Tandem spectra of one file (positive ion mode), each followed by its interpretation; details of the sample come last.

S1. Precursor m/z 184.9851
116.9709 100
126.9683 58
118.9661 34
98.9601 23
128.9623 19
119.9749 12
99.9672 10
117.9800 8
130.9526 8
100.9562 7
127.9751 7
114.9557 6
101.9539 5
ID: Reads as inorganic or metal-containing ion. Confidence 0.80. Eluted at 702 s.

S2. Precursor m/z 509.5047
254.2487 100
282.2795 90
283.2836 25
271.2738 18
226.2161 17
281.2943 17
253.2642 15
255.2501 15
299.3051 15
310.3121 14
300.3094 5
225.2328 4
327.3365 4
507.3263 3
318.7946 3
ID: Ion formula C32H65N2O2+; adduct and structure open. Likely class: Fatty Acyls. Confidence 0.99. Eluted at 638 s.
Annotated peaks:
  226.2161 C14H28NO+
  253.2642 C16H33N2+
  271.2738 C16H35N2O+
  281.2943 C18H37N2+
  282.2795 C18H36NO+
  299.3051 C18H39N2O+

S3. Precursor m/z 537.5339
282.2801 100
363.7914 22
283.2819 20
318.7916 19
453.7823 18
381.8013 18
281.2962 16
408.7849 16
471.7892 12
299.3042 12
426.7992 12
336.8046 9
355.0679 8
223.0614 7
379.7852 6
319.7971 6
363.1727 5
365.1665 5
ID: Ion formula C34H69N2O2+; adduct and structure open. Some main peaks are unassigned, so the spectrum may be mixed. Eluted at 642 s.

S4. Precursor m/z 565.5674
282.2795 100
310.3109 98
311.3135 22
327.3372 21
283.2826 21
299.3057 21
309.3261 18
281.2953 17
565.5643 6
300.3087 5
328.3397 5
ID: Likely N-[2-(hexadecanoylamino)ethyl]octadecanamide, CCCCCCCCCCCCCCCCCC(=O)NCCNC(=O)CCCCCCCCCCCCCCC or a close isomer (C36H72N2O2, [M+H]+). Likely class: Fatty Acyls. Confidence 0.73. Eluted at 592 s.
Annotated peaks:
  281.2953 C18H37N2+
  282.2795 C18H36NO+
  299.3057 C18H39N2O+
  309.3261 C20H41N2+
  310.3109 C20H40NO+
  327.3372 C20H43N2O+
  565.5643 C36H73N2O2+ precursor
Structure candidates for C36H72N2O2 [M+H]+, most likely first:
  N-[2-(hexadecanoylamino)ethyl]octadecanamide, CCCCCCCCCCCCCCCCCC(=O)NCCNC(=O)CCCCCCCCCCCCCCC (0.73)
  something else (0.27)

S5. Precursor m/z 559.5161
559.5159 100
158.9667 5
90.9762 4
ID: Reads as inorganic or metal-containing ion. A better scan would help confirm this. Confidence 0.78. Eluted at 720 s.

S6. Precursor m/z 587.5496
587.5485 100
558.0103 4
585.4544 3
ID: Ion formula C36H72N2NaO2+; adduct and structure open. Another ion of the same compound would help confirm this. Eluted at 581 s.

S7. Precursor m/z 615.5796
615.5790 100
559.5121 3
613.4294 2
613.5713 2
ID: Reads as inorganic or metal-containing ion. A better scan would help confirm this. Confidence 0.78. Eluted at 706 s.

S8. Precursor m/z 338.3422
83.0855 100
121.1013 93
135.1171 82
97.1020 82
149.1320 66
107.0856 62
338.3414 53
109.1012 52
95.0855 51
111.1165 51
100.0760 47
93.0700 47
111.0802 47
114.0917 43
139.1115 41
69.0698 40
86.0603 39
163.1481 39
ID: Ion C22H44NO+, likely [M+H]+ of C22H43NO; structure open. Likely class: Fatty Acyls. Confidence 0.96. Eluted at 553 s.
Annotated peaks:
  69.0698 C5H9+
  83.0855 C6H11+
  86.0603 C4H8NO+
  93.0700 C7H9+
  95.0855 C7H11+
  97.1020 C7H13+
  100.0760 C5H10NO+
  107.0856 C8H11+
  109.1012 C8H13+
  111.0802 C7H11O+
  111.1165 C8H15+
  114.0917 C6H12NO+
  121.1013 C9H13+
  135.1171 C10H15+
  139.1115 C9H15O+ loss of C13H29N
  149.1320 C11H17+ loss of C11H27NO
  163.1481 C12H19+ loss of C10H25NO
  338.3414 C22H44NO+ precursor

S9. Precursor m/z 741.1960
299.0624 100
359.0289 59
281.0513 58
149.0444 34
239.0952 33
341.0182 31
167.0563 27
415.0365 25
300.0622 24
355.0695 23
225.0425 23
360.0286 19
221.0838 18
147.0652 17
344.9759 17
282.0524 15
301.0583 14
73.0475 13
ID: By mass alone: 167.0563 C6H7N4O2+, 149.0444 C5H9O5+, 147.0652 C6H11O4+. Eluted at 596 s.

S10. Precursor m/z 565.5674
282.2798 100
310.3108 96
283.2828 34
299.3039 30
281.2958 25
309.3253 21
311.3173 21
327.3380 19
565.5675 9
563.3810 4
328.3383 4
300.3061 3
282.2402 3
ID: Likely N-[2-(hexadecanoylamino)ethyl]octadecanamide, CCCCCCCCCCCCCCCCCC(=O)NCCNC(=O)CCCCCCCCCCCCCCC or a close isomer (C36H72N2O2, [M+H]+). Likely class: Fatty Acyls. Confidence 0.73. Eluted at 616 s.
Annotated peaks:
  281.2958 C18H37N2+
  282.2798 C18H36NO+
  299.3039 C18H39N2O+
  309.3253 C20H41N2+
  310.3108 C20H40NO+
  327.3380 C20H43N2O+
  565.5675 C36H73N2O2+ precursor
Structure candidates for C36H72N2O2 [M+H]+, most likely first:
  N-[2-(hexadecanoylamino)ethyl]octadecanamide, CCCCCCCCCCCCCCCCCC(=O)NCCNC(=O)CCCCCCCCCCCCCCC (0.73)
  something else (0.27)

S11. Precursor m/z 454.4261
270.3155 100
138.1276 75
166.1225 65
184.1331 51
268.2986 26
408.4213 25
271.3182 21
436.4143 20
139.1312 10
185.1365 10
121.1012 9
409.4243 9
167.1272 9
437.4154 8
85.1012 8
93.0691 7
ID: [M+H]+ of C28H55NO3; a weak lead is 10-(octadecylamino)-10-oxodecanoic acid, CCCCCCCCCCCCCCCCCCNC(=O)CCCCCCCCC(=O)O or something close to it. Likely class: Fatty Acyls. Confidence 0.69. Eluted at 551 s.
Annotated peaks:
  85.1012 C6H13+
  93.0691 C7H9+
  121.1012 C9H13+
  138.1276 C9H16N+
  166.1225 C10H16NO+
  184.1331 C10H18NO2+
  268.2986 C18H38N+ loss of C10H18O3
  270.3155 C18H40N+ loss of C10H16O3
  436.4143 C28H54NO2+ loss of H2O
Structure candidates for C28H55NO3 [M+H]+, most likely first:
  10-(octadecylamino)-10-oxodecanoic acid, CCCCCCCCCCCCCCCCCCNC(=O)CCCCCCCCC(=O)O (0.69)
  something else (0.31)

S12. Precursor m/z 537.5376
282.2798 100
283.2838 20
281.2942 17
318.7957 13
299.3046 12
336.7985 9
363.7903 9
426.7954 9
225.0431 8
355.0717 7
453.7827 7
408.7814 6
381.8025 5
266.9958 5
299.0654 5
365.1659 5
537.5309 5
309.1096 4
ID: [M+H]+ of C34H68N2O2; a weak lead is N-[2-(hexadecanoylamino)ethyl]hexadecanamide, CCCCCCCCCCCCCCCC(=O)NCCNC(=O)CCCCCCCCCCCCCCC or something close to it. Confidence 0.66. Eluted at 610 s.
Annotated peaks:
  281.2942 C18H37N2+
  282.2798 C18H36NO+
  299.3046 C18H39N2O+
  537.5309 C34H69N2O2+ precursor
Structure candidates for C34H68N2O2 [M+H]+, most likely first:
  N-[2-(hexadecanoylamino)ethyl]hexadecanamide, CCCCCCCCCCCCCCCC(=O)NCCNC(=O)CCCCCCCCCCCCCCC (0.66)
  something else (0.34)

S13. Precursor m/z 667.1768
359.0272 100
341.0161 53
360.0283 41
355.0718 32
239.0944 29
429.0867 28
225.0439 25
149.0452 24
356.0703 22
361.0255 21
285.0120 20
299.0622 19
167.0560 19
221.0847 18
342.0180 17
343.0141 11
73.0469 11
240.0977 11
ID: By mass alone: 167.0560 C6H7N4O2+. Eluted at 568 s.

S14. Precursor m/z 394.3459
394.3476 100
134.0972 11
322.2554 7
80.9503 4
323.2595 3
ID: Tentatively DODPA, CC(C)(C)CC(C)(C)c1ccc(Nc2ccc(C(C)(C)CC(C)(C)C)cc2)cc1 (C28H43N, [M+H]+). A better scan would help confirm this. Confidence 0.52. Eluted at 593 s.
Annotated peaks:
  134.0972 C9H12N+
  394.3476 C28H44N+ precursor
Structure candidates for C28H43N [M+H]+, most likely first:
  DODPA, CC(C)(C)CC(C)(C)c1ccc(Nc2ccc(C(C)(C)CC(C)(C)C)cc2)cc1 (0.52)
  CCCCCC(C)(C)c1ccc(Nc2ccc(C(C)(C)CCCCC)cc2)cc1 (0.04)
  something else (0.44)

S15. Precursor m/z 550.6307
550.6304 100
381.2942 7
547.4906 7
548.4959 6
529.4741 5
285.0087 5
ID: Reads as siloxane background ion. A better scan would help confirm this. Confidence 0.93. Eluted at 522 s.

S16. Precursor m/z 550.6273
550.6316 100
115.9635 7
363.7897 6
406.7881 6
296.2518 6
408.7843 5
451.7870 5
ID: Reads as inorganic or metal-containing ion. Confidence 0.65. Eluted at 665 s.

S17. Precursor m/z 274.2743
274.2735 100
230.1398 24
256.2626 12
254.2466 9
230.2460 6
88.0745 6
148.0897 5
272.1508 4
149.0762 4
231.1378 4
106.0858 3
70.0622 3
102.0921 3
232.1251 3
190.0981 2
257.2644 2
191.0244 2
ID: Ion formula C16H36NO2+; adduct and structure open. A better scan would help confirm this. Eluted at 728 s.

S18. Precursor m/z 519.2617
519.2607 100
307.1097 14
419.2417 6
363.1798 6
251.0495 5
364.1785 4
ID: Ion C32H36N2NaO3+, likely [M+Na]+ of C32H36N2O3; structure open. Another ion of the same compound would help confirm this. Confidence 0.71. Eluted at 497 s.
Annotated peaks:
  307.1097 C21H16NaO+
  363.1798 C21H26NNaO3+•
  519.2607 C32H36N2NaO3+ precursor

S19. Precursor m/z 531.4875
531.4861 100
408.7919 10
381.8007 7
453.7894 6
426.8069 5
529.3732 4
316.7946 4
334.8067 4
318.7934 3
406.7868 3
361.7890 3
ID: Ion formula C32H64N2NaO2+; adduct and structure open. Another ion of the same compound would help confirm this. Eluted at 639 s.

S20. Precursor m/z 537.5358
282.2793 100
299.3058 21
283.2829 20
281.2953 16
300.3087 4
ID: [M+H]+ of C34H68N2O2; a weak lead is N-[2-(hexadecanoylamino)ethyl]hexadecanamide, CCCCCCCCCCCCCCCC(=O)NCCNC(=O)CCCCCCCCCCCCCCC or something close to it. Confidence 0.68. Eluted at 688 s.
Annotated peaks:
  281.2953 C18H37N2+
  282.2793 C18H36NO+
  299.3058 C18H39N2O+
Structure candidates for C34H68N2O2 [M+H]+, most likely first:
  N-[2-(hexadecanoylamino)ethyl]hexadecanamide, CCCCCCCCCCCCCCCC(=O)NCCNC(=O)CCCCCCCCCCCCCCC (0.68)
  something else (0.32)

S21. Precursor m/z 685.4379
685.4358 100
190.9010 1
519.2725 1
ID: Ion formula C42H63NaO4P+; adduct and structure open. Another ion of the same compound would help confirm this. Eluted at 672 s.

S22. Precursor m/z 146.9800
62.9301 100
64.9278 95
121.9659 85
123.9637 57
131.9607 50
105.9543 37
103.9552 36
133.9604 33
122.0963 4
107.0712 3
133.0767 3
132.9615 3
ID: Reads as inorganic or metal-containing ion. Confidence 0.80. Eluted at 727 s.

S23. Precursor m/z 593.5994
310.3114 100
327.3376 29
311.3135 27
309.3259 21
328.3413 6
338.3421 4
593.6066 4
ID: Ion formula C38H77N2O2+; adduct and structure open. Eluted at 717 s.

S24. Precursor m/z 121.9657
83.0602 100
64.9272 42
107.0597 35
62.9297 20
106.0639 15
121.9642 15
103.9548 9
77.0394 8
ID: Reads as inorganic or metal-containing ion. Confidence 0.80. Eluted at 729 s.

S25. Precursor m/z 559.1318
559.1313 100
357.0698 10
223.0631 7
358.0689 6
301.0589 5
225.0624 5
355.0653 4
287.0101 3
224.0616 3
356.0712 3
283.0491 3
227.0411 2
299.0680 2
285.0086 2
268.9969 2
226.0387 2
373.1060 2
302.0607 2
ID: Reads as siloxane background ion. A better scan would help confirm this. Confidence 0.93. Eluted at 504 s.

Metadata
Species: Acinonyx jubatus
Instrument: maXis
Material: feces
Treatment: diet transition phase 1
Extract: 50% methanol
Method: C18 UHPLC, maXis Q-TOF, positive mode
Title: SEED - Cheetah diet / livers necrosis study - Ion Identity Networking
